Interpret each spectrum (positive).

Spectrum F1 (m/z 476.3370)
476.333 232 C28H46NO5+ precursor
459.315 109 C28H43O5+ (loss of NH3)
441.301 999 C28H41O4+ (loss of H2O + NH3)
423.291 207 C28H39O3+ (loss of 2 H2O + NH3)
413.306 382 C27H41O3+ (loss of CH5NO2)
385.239 75
367.238 45
367.221 42
219.140 56 C14H19O2+
193.158 69 C13H21O+
177.127 151 C12H17O+
163.072 43
137.095 290
Annotation: C28H46NO5+; most likely C28H42O5 as [M+NH4]+. No structure assigned. Retention 3.2 min.

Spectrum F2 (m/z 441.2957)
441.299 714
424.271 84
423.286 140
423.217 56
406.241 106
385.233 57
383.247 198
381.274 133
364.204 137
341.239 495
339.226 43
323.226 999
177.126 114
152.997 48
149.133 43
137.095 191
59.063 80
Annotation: Losses from the precursor: H2O to 423.286, C2H4O2 to 381.274. Retention 3.3 min.

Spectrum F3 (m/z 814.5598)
814.558 814 C44H81NO10P+ precursor
796.549 999 C44H79NO9P+ (loss of H2O)
778.538 725 C44H77NO8P+ (loss of 2 H2O)
646.406 145 C33H61NO9P+ (loss of C11H20O)
184.073 251 C5H15NO4P+
Annotation: Tentative composition C44H81NO10P+. Class: Glycerophospholipids. Retention 3.4 min.

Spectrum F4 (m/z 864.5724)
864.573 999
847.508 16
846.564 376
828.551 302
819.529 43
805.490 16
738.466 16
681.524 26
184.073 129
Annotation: Losses from the precursor: H2O to 846.564, 2 H2O to 828.551. Retention 3.4 min.

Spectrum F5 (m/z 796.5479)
796.551 999 C44H79NO9P+ precursor
778.537 383 C44H77NO8P+ (loss of H2O)
761.527 40
736.312 65
736.292 24
646.415 32
613.523 27
184.072 139
Annotation: C44H79NO9P+; most likely C44H78NO9P as [M+H]+. No structure assigned. A better scan would help confirm this. Retention 3.5 min.

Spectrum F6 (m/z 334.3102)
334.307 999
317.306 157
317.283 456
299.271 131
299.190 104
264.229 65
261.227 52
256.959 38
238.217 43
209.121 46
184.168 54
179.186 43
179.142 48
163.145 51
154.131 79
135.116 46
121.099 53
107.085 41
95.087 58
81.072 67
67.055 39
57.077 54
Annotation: Losses from the precursor: NH3 to 317.283. By mass alone: 67.055 C5H7+. Retention 3.5 min.

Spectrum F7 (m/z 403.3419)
403.345 836 C23H47O5+ precursor
386.347 113
385.334 999 C23H45O4+ (loss of H2O)
341.359 40
298.937 75
280.934 218
260.948 186
184.073 96
163.154 74
101.057 72
Annotation: C23H47O5+; most likely C23H46O5 as [M+H]+. No structure assigned. A better scan would help confirm this. Retention 3.5 min.
Chance of each structure for C23H46O5 [M+H]+: 0.17 [3-hydroxy-2,2-bis(hydroxymethyl)propyl] octadecanoate, CCCCCCCCCCCCCCCCCC(=O)OCC(CO)(CO)CO; 0.04 [2-hydroxy-3-(2-hydroxyethoxy)propyl] octadecanoate, CCCCCCCCCCCCCCCCCC(=O)OCC(O)COCCO; 0.04 CC(C)CCCCCCCCCCCCCCC(=O)OCC(CO)(CO)CO; 0.75 other

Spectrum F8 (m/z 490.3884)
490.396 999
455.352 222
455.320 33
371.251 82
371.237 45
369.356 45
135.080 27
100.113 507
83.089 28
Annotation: Losses from the precursor: H2O + NH3 to 455.352. Ranked ion formulas (unconfirmed): C30H52NO4+ (score 0.68, explains 50%). The first would be C30H51NO4 as [M+H]+. Assuming C30H52NO4+: assigned ions: 455.352 C30H47O3+, 135.080 C9H11O+, 100.113 C6H14N+. Retention 3.5 min.

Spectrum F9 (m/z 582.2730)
582.272 146 C29H46NO7P2+ precursor
565.248 999 C29H43O7P2+ (loss of NH3)
509.184 263 C25H35O7P2+ (loss of C4H11N)
453.122 95 C21H27O7P2+ (loss of C8H19N)
279.116 65
223.051 50
Annotation: Tentative composition C29H46NO7P2+. Retention 3.5 min.

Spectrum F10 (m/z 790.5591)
790.559 999 C42H81NO10P+ precursor
772.548 299 C42H79NO9P+ (loss of H2O)
690.469 13 C36H69NO9P+ (loss of C6H12O)
184.074 183 C5H15NO4P+
Annotation: Tentative composition C42H81NO10P+. Class: Glycerophospholipids. Retention 3.5 min.

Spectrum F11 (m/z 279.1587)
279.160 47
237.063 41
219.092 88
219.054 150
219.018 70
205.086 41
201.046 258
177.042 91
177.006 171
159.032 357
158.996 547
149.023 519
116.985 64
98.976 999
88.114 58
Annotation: Reads as calcium adduct ion (CaC10H27N2O4+). Retention 3.5 min.

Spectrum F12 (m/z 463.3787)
463.379 999 C29H51O4+ precursor
446.119 36
445.368 770 C29H49O3+ (loss of H2O)
427.355 140 C29H47O2+ (loss of 2 H2O)
417.367 95
403.352 181
399.362 100 C28H47O+ (loss of CH2O2 + H2O)
203.107 53 C13H15O2+
197.085 32
193.088 36 C11H13O3+
177.092 227 C11H13O2+
167.068 56
139.075 107 C8H11O2+
137.061 62
Annotation: C29H51O4+; most likely C29H50O4 as [M+H]+. No structure assigned. Retention 3.5 min.
Chance of each structure for C29H50O4 [M+H]+: 0.12 CC1=C(C)C(=O)C2(CCC(C)(O)CCCC(C)CCCC(C)CCCC(C)C)OC2(C)C1=O; 0.11 Alpha-Tocospiro A, CC(=O)C1(O)C(C)=C(C)C(=O)C12CCC(C)(CCCC(C)CCCC(C)CCCC(C)C)O2; 0.11 CC1=C(CCC(C)(O)CCCC(C)CCCC(C)CCCC(C)C)C(=O)C2(C)OC2(C)C1=O; 0.05 CC(=O)C12OC(C)(CCCC(C)CCCC(C)CCCC(C)C)CCC1(O)C(=O)C(C)=C2C; 0.03 CC1=C2CCC(C)(CCCC(C)CCCC(C)CCCC(C)C)OC23OC3(C)C(C)(O)C1=O; 0.58 other

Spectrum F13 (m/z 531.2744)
531.274 999 C33H39O6+ precursor
411.179 52 C24H27O6+ (loss of C9H12)
397.199 103
351.251 21
307.115 25
263.124 35
235.150 34 C18H19+
133.066 123 C9H9O+
119.086 430 C9H11+
Annotation: Tentative composition C33H39O6+. Another ion of the same compound would help confirm this. Retention 3.6 min.

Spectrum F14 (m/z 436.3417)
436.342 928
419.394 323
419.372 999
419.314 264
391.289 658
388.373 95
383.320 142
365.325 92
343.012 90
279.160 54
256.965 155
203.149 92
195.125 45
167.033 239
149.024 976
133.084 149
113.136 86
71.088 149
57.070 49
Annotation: The ion is C26H46NO4+. A better scan would help confirm this. Retention 3.7 min.

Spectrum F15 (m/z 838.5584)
838.562 999 C46H81NO10P+ precursor
821.561 22
820.550 328 C46H79NO9P+ (loss of H2O)
802.534 97
779.484 16 C43H72O10P+ (loss of C3H9N)
712.456 18 C38H67NO9P+ (loss of C8H14O)
184.073 116 C5H15NO4P+
Annotation: A weak lead: PC 38:6;O2, C46H80NO10P, [M+H]+. Retention 3.7 min.

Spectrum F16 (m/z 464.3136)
464.313 266 C23H47NO6P+ precursor
447.342 42
447.286 999 C23H44O6P+ (loss of NH3)
446.374 42
423.334 43
423.316 52
181.027 114 C5H10O5P+
Annotation: Tentative composition C23H47NO6P+. This spectrum alone may not be enough to confirm it. Retention 3.7 min.

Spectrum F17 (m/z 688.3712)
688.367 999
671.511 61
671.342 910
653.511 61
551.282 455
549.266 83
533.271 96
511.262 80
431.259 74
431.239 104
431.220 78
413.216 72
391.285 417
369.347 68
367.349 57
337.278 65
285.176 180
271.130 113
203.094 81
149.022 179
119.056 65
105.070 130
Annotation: By mass alone: 105.070 C8H9+. Retention 3.7 min.

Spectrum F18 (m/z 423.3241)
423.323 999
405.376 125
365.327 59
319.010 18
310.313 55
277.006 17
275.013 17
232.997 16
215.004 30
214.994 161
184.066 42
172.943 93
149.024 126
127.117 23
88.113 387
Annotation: Tentative composition C27H44NaO2+. Another ion of the same compound would help confirm this. Retention 3.8 min.

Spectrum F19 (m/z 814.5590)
814.559 999 C44H81NO10P+ precursor
796.545 429 C44H79NO9P+ (loss of H2O)
778.535 117 C44H77NO8P+ (loss of 2 H2O)
644.424 62
184.073 175 C5H15NO4P+
Annotation: Tentative composition C44H81NO10P+. Class: Glycerophospholipids. Retention 3.8 min.

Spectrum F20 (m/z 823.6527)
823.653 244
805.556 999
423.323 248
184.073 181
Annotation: Tentative composition C54H88NaO4+. Retention 3.9 min.

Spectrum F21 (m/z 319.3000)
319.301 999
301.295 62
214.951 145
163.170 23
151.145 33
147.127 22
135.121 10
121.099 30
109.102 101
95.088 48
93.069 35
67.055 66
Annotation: Tentative composition C22H39O+. Retention 3.9 min.

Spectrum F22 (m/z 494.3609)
494.361 999 C25H53NO6P+ precursor
476.351 106 C25H51NO5P+ (loss of H2O)
434.293 137
420.334 75
374.984 17
374.277 65
340.353 107
322.349 333 C22H44N+ (loss of C3H9O6P)
104.070 16 C4H10NO2+
103.129 26
102.127 20 C6H16N+
Annotation: Probably LPE O-20:1, C25H52NO6P, as [M+H]+. Retention 3.9 min.

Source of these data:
Species: Rattus norvegicus
Run details: genotype: high capacity runner; treatment: ad libitum feeding; time: 52 weeks of diet; material: plasma; feeding state: Fast; method: reversed phase LC-QTOF
Study: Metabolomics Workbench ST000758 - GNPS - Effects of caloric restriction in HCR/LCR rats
Tags: Metabolomics Workbench, ST000758, MS analysis
